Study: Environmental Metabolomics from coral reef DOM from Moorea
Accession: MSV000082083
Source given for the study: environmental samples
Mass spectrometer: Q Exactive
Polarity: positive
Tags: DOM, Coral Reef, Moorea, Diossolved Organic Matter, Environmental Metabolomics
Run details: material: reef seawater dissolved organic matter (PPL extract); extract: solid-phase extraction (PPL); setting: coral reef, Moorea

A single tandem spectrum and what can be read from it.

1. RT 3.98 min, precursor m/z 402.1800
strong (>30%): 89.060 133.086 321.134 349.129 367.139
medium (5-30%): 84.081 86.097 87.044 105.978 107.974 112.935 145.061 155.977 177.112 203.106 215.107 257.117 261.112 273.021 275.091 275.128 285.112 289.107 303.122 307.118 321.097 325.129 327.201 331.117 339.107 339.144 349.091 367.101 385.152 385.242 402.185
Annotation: Reads as calcium adduct ion (CaC17H32NO7+). A better scan would help confirm this. Estimated probability 0.84.
